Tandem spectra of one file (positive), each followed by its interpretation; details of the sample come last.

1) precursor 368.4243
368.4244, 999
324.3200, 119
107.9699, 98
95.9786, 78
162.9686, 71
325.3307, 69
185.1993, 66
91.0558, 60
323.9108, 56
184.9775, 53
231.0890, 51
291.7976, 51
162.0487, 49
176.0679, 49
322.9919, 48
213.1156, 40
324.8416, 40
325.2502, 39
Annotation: Best ion formula, uncertain: C25H54N+. This scan alone may not settle the call. Retention 784 s.

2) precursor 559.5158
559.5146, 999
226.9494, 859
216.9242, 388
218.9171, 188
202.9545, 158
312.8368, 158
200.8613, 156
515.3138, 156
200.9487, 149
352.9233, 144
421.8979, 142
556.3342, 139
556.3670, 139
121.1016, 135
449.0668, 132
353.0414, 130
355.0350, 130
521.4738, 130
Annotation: Fragments with one fitting formula: 121.1016 C9H13+. Retention 789 s.

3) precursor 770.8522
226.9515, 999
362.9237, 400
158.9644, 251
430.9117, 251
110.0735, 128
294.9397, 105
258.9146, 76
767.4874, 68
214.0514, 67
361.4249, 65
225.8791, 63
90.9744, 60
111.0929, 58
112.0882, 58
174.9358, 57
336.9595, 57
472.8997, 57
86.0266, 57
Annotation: Reads as salt cluster ion (C11H7O18F6Na10+). This scan alone may not settle the call. Retention 791 s.

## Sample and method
Species named by the depositors: Homo sapiens
Acquired on: maXis
Study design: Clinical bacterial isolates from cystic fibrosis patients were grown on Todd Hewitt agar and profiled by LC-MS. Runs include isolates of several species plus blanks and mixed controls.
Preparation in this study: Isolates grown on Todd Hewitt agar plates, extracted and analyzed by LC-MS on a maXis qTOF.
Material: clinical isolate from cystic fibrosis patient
Medium: Todd Hewitt agar
Data set: CF Strains Todd Hewitt Agar
Accession: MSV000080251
